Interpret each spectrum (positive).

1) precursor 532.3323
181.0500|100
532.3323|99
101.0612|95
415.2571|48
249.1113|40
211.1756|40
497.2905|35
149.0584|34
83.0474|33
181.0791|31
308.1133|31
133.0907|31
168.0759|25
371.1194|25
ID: Precursor loses H2O + NH3 to 497.2905. Retention 2.8 min.

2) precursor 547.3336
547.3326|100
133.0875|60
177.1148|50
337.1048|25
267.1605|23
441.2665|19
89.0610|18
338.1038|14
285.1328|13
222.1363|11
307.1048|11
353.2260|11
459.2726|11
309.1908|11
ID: Best ion formula, uncertain: C24H51O13+. This ion alone may not settle the call. Retention 2.9 min.

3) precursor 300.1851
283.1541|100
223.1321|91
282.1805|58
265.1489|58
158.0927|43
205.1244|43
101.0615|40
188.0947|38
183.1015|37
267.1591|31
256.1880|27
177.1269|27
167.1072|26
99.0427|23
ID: Not annotated. Retention 3.4 min.

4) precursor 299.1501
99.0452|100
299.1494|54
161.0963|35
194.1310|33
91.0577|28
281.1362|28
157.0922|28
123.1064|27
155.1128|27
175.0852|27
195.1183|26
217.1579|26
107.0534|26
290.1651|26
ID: Unknown. Retention 3.6 min.

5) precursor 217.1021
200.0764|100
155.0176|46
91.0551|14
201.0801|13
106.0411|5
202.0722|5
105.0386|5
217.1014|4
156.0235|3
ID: Best ion formula, uncertain: C9H17N2O2S+. This ion alone may not settle the call. Retention 3.8 min.

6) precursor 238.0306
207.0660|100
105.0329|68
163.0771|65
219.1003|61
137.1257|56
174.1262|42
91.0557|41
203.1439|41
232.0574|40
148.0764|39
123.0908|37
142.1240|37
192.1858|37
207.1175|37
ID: Unassigned. Retention 3.8 min.

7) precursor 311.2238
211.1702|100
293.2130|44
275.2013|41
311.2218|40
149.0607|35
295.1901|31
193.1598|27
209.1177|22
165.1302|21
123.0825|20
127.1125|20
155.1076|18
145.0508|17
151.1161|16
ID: Best ion formula, uncertain: C18H31O4+. A better scan would help confirm this. Retention 3.8 min.

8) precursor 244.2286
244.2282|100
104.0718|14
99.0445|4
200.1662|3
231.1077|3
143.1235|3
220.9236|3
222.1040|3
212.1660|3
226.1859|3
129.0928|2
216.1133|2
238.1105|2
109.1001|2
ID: Unknown. Retention 4.2 min.

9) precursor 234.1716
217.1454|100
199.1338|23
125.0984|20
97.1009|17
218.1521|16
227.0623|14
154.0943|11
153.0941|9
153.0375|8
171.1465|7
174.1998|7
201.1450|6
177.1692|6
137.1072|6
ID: Best ion formula, uncertain: C11H24NO4+. The call may need more than this one scan. Retention 4.3 min.

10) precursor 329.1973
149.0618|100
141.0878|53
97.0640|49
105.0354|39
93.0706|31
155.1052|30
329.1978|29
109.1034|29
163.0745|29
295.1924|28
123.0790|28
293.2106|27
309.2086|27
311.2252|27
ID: Not annotated. Retention 4.3 min.

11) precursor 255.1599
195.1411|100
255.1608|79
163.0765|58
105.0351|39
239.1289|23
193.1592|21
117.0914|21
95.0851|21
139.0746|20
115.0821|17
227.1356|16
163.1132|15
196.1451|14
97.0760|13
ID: Small ions: 117.0914 C6H13O2+, 97.0760 C5H9N2+, 95.0851 C7H11+. Retention 4.5 min.

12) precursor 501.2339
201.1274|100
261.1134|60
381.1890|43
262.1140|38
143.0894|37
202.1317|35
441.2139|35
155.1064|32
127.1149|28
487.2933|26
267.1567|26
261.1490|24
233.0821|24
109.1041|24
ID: Small ions: 155.1064 C9H15O2+. Retention 4.5 min.

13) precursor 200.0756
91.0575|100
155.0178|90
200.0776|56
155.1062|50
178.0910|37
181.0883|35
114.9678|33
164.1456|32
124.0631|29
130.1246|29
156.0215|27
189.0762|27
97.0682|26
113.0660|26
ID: Best ion formula, uncertain: C9H14NO2S+. The call may need more than this one scan. Retention 4.5 min.

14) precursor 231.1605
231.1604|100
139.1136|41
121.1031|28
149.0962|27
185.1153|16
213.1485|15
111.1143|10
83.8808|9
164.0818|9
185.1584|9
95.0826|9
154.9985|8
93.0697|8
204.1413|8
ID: Precursor loses H2O to 213.1485. Retention 4.7 min.

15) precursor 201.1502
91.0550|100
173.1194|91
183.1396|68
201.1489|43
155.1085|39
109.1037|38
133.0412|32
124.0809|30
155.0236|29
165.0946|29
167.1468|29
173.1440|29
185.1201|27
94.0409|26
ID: Best ion formula, uncertain: C11H21O3+. The call may need more than this one scan. Retention 4.8 min.

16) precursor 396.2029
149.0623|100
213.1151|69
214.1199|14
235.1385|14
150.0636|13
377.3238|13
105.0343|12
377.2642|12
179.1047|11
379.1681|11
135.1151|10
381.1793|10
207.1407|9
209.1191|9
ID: Not annotated. Retention 4.8 min.

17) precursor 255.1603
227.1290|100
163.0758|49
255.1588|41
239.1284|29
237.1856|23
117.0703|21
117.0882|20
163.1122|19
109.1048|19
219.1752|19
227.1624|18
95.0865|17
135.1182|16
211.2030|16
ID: Precursor loses C2H4 to 227.1290. Retention 4.9 min.

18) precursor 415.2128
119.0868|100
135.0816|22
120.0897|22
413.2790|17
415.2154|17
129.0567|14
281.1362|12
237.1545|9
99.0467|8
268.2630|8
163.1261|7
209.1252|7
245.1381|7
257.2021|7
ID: Best ion formula, uncertain: C24H31O6+. Retention 5.2 min.

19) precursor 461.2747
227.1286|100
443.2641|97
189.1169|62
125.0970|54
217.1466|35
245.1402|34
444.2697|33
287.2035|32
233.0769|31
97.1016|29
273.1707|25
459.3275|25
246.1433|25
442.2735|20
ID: Best ion formula, uncertain: C23H41O9+. A better scan would help confirm this. Some main peaks are unassigned, so the spectrum may be mixed. Retention 5.2 min.

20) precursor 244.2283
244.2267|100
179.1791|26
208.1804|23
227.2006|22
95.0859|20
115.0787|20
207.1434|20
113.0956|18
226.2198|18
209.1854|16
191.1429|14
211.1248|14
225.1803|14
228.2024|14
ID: The ion is C14H30NO2+. Retention 5.4 min.

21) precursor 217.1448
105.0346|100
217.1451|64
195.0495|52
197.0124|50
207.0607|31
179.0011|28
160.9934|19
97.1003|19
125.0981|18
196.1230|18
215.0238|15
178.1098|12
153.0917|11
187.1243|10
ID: Small ions: 97.1003 C7H13+. Retention 5.6 min.

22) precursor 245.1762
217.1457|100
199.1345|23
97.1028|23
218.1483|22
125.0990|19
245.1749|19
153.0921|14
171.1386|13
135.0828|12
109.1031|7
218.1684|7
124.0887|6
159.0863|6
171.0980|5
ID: Best ion formula, uncertain: C13H25O4+. A better scan would help confirm this. Some main peaks are unassigned, so the spectrum may be mixed. Retention 5.6 min.

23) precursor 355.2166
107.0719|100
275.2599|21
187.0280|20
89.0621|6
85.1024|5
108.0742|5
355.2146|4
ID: Formula candidates: C25H27N2+ (40% of fragment height). Retention 6.0 min.

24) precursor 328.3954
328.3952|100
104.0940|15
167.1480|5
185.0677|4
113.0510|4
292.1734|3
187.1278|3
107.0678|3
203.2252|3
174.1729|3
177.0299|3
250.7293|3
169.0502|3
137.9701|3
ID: No annotation. Retention 6.3 min.

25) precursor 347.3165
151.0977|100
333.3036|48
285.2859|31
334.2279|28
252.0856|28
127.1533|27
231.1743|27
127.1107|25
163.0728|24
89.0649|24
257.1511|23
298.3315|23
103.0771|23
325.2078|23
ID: Best ion formula, uncertain: C20H43O4+. A better scan would help confirm this. Some main peaks are unassigned, so the spectrum may be mixed. Retention 6.9 min.

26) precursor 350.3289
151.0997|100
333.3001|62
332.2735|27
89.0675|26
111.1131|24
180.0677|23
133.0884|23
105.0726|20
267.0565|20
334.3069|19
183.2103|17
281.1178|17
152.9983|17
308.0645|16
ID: Best ion formula, uncertain: C19H44NO4+. A better scan would help confirm this. Retention 7.0 min.

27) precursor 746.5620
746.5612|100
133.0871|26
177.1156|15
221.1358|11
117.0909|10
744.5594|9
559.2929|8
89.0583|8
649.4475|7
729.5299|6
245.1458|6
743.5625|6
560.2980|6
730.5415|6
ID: Best ion formula, uncertain: C37H80NO13+. The call may need more than this one scan. Retention 7.0 min.

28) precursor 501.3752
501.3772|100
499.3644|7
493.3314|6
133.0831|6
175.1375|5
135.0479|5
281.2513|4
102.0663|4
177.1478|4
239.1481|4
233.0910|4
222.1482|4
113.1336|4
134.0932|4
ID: Best ion formula, uncertain: C26H54NaO7+. This ion alone may not settle the call. Retention 7.1 min.

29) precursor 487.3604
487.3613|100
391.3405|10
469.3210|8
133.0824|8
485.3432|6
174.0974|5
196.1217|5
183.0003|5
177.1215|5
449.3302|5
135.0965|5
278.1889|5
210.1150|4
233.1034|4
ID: Best ion formula, uncertain: C25H52NaO7+. This ion alone may not settle the call. Retention 7.1 min.

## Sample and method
Organism: Homo sapiens
Acquired on: maXis
Preparation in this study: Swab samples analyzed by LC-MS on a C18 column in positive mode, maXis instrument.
Material: skin swab, head
Method: C18 column, positive mode, maXis
Dataset: Surferbiome London
